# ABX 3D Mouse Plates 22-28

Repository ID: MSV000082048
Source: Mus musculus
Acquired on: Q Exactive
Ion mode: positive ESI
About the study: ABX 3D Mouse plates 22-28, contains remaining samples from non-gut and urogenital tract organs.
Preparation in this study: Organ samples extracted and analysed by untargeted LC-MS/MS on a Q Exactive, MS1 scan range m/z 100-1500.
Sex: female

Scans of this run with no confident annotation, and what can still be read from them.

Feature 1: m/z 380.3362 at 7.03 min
59.9940 30
89.0597 999
91.0218 35
107.0700 61 C4H11O3+
119.0853 141 C9H11+
133.0856 441
133.9059 43
151.0963 58 C6H15O4+
177.1114 47
195.1223 947 C8H19O5+
196.1261 43
306.9345 44
313.6689 43
[M+NH4]+ of C20H42O5; a weak lead is 3,6,9,12-Tetraoxatetracosan-1-ol, CCCCCCCCCCCCOCCOCCOCCOCCO or something close to it.
Possible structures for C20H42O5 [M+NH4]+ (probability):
- 69% 3,6,9,12-Tetraoxatetracosan-1-ol, CCCCCCCCCCCCOCCOCCOCCOCCO
- 9% 2-[2-[2-(2-dodecan-2-yloxyethoxy)ethoxy]ethoxy]ethanol, CCCCCCCCCCC(C)OCCOCCOCCOCCO
- 6% 2-[2-[2-(2-dodecan-3-yloxyethoxy)ethoxy]ethoxy]ethanol, CCCCCCCCCC(CC)OCCOCCOCCOCCO
- 16% something else

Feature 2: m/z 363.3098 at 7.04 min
52.8938 20
89.0597 999
95.0851 30
107.0702 65 C4H11O3+
133.0857 433
151.0965 45 C6H15O4+
177.1123 62
195.1224 516 C8H19O5+
221.7562 30
[M+H]+ of C20H42O5; a weak lead is 3,6,9,12-Tetraoxatetracosan-1-ol, CCCCCCCCCCCCOCCOCCOCCOCCO or something close to it. Class: Organooxygen compounds.
Possible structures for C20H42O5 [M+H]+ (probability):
- 50% 3,6,9,12-Tetraoxatetracosan-1-ol, CCCCCCCCCCCCOCCOCCOCCOCCO
- 8% 2-[2-[2-(2-dodecan-2-yloxyethoxy)ethoxy]ethoxy]ethanol, CCCCCCCCCCC(C)OCCOCCOCCOCCO
- 42% something else

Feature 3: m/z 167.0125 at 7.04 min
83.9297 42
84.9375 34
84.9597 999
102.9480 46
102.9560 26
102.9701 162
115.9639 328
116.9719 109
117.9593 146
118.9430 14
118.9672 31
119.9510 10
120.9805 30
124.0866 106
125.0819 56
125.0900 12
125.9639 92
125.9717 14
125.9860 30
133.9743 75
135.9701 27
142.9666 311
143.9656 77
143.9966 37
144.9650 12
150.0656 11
Reads as inorganic or metal-containing ion.

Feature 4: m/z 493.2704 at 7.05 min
57.0339 40
69.0699 60 C5H9+
83.0856 55 C6H11+
98.9840 353 H4O4P+
109.1011 55 C8H13+
148.1932 52
155.0100 999 C3H8O5P+
183.0415 675 C5H12O5P+
185.1315 53 C14H17+
225.9606 58
293.2266 65 C22H29+
294.9264 67
311.2368 127 C22H31O+
339.2903 421
Best ion formula, uncertain: C27H42O6P+. This ion alone may not settle the call.

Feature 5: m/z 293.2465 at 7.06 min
55.0544 42 C4H7+
67.0544 596 C5H7+
69.0701 90 C5H9+
81.0699 999 C6H9+
83.0852 55 C6H11+
93.0699 167 C7H9+
95.0854 836 C7H11+
95.1164 37
97.1006 45 C7H13+
105.0692 48 C8H9+
107.0851 79 C8H11+
109.1009 540 C8H13+
121.1008 179 C9H13+
123.0801 41 C8H11O+
123.1169 320 C9H15+
131.0860 84 C10H11+
135.1162 82 C10H15+
137.1323 173 C10H17+
149.1319 82 C11H17+
159.1163 53 C12H15+
161.1326 50 C12H17+
163.1480 49 C12H19+
173.1325 84
177.1268 63 C12H17O+
261.2213 64 C18H29O+ loss of CH4O
293.2462 376 C19H33O2+ precursor
Tentatively the lipid FA 18:3 methyl ester (C19H32O2, [M+H]+).

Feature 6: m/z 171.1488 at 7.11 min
54.9952 15
55.0548 22
72.0446 524 C3H6NO+ loss of C6H13N
72.9375 32
83.0857 152 C6H11+ loss of C3H8N2O
88.9523 84
89.0709 834 C3H9N2O+ loss of C6H10
89.9397 39
98.0181 18
107.9502 95
116.9718 134
121.9564 31
125.9610 47
129.9519 22
130.9659 223
139.9878 35
148.9769 408
156.0929 23
171.1489 999 C9H19N2O+ precursor
[M+H]+ of C9H18N2O; best candidate, uncertain: 3-Cyclohexyl-1,1-dimethylurea, CN(C)C(=O)NC1CCCCC1.
Possible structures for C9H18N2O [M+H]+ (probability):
- 58% 3-Cyclohexyl-1,1-dimethylurea, CN(C)C(=O)NC1CCCCC1
- 42% something else

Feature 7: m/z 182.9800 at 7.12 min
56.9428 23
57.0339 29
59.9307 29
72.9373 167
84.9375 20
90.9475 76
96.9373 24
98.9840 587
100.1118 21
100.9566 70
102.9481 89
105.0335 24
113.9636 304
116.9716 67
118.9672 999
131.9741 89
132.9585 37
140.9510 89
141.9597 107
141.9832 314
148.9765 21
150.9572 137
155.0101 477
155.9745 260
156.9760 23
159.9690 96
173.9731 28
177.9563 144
Reads as inorganic or metal-containing ion.

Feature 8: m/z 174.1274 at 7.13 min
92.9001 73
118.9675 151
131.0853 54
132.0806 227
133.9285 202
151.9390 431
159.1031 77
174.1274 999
Likely formula C12H15N ([M+H]+, ion C12H16N+).

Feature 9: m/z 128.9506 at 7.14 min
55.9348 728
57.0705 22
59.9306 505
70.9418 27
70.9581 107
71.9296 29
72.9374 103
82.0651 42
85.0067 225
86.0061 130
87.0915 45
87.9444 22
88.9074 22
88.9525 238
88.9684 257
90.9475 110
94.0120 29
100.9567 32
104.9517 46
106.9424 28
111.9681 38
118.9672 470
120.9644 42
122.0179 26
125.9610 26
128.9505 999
Reads as inorganic or metal-containing ion.

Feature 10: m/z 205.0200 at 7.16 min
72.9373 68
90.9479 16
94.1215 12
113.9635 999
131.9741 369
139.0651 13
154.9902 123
Reads as inorganic or metal-containing ion.

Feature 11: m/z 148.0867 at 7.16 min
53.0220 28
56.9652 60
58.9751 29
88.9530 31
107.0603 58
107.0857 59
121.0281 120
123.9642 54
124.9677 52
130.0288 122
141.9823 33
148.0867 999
Composition C8H10N3+; not identified further. A better scan would help confirm this.

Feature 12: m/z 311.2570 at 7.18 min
55.0547 251 C4H7+
57.0339 214 C3H5O+
57.0703 170 C4H9+
67.0545 221 C5H7+
69.0701 504 C5H9+
71.0857 89 C5H11+
79.0543 110 C6H7+
81.0700 427 C6H9+
83.0856 455 C6H11+
85.1012 58 C6H13+
93.0699 142 C7H9+
95.0855 385 C7H11+
97.0645 77 C6H9O+
97.1012 342 C7H13+
107.0853 147 C8H11+
109.1012 158 C8H13+
111.0804 30 C7H11O+
111.1165 61 C8H15+
121.1010 273 C9H13+
123.1167 141 C9H15+
135.1166 239 C10H15+
137.1323 66 C10H17+
139.1116 51 C9H15O+
149.1320 74 C11H17+
163.1479 31 C12H19+
219.2108 104 C16H27+ loss of C3H8O3
237.2215 125 C16H29O+ loss of C3H6O2
311.2570 999 C19H35O3+ precursor
Tentatively the lipid MG 16:1 (C19H36O4, [M+H-H2O]+).

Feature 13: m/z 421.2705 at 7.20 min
57.0703 62 C4H9+
98.9839 347 H4O4P+
118.9931 25
124.1592 31
155.0101 910 C3H8O5P+
183.0413 999 C5H12O5P+
226.0289 35
230.8432 29
291.1833 29
Best ion formula, uncertain: C21H42O6P+.

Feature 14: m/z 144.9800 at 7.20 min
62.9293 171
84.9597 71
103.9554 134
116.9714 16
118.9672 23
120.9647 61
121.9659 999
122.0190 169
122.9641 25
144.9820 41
Reads as inorganic or metal-containing ion.

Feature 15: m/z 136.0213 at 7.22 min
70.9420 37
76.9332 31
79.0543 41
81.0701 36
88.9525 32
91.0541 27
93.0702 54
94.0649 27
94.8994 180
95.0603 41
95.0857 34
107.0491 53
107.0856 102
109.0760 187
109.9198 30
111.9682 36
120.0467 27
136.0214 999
Reads as inorganic or metal-containing ion. A better scan would help confirm this.

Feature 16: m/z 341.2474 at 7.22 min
55.0546 139 C4H7+
57.0338 146 C3H5O+
57.0703 999 C4H9+
60.0448 470
67.0545 216 C5H7+
69.0701 362 C5H9+
71.0857 828 C5H11+
79.0543 108 C6H7+
81.0699 559 C6H9+
83.0856 474 C6H11+
85.1012 580 C6H13+
91.0541 110 C7H7+
95.0854 527 C7H11+
97.1013 198 C7H13+
107.0847 116 C8H11+
109.1012 346 C8H13+
117.0695 174 C9H9+
121.1009 136 C9H13+
129.0699 104 C10H9+
131.0855 149 C10H11+
137.1323 102 C10H17+
145.1009 179 C11H13+
157.1015 118 C12H13+
171.1165 120 C13H15+
174.9741 95
280.2629 126
298.2733 144
341.2510 970 C23H33O2+ precursor
Best ion formula, uncertain: C23H33O2+.

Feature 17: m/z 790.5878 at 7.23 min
62.9408 36
83.9556 41
87.0441 92 C4H7O2+
89.0596 999 C4H9O2+
133.0856 698 C6H13O3+
177.1115 173 C8H17O4+
184.0735 62
462.4940 49
562.4177 51
Best ion formula, uncertain: C39H84NO14+.
Possible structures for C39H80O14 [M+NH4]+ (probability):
- 47% CCCCCCCCCCCCCOCCOCCOCCOCCOCCOCCOCCOCCOCCOCCOCCOCCOCCO
- 53% something else

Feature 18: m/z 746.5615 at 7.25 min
56.9852 11
87.0439 106 C4H7O2+
89.0596 999 C4H9O2+
90.0626 17
122.9531 12
131.0701 13
133.0856 563 C6H13O3+
134.0889 17
175.0964 13
177.1118 153 C8H17O4+
180.0789 10
184.0723 43
272.2942 11
299.2408 11
413.0193 12
576.1884 13
618.1194 13
742.2440 13
Likely formula C37H76O13 ([M+NH4]+, ion C37H80NO13+).
Possible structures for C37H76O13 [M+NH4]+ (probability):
- 46% CCCCCCCCCCCCCOCCOCCOCCOCCOCCOCCOCCOCCOCCOCCOCCOCCO
- 4% CC(C)CCCCCCCCCCOCCOCCOCCOCCOCCOCCOCCOCCOCCOCCOCCOCCO
- 50% something else

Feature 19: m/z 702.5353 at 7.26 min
71.0857 11
73.0648 14
87.0439 89 C4H7O2+
89.0596 999 C4H9O2+
90.0629 19
131.0701 20
133.0857 595 C6H13O3+
134.0887 16
177.1118 168 C8H17O4+
184.0730 43
221.1385 15
265.2074 12
339.2898 18
376.0803 11
503.3037 21
643.3386 13
Likely formula C35H72O12 ([M+NH4]+, ion C35H76NO12+). Class: Organooxygen compounds.
Possible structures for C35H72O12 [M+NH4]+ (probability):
- 46% CCCCCCCCCCCCCOCCOCCOCCOCCOCCOCCOCCOCCOCCOCCOCCO
- 4% CC(C)CCCCCCCCCCOCCOCCOCCOCCOCCOCCOCCOCCOCCOCCOCCO
- 50% something else
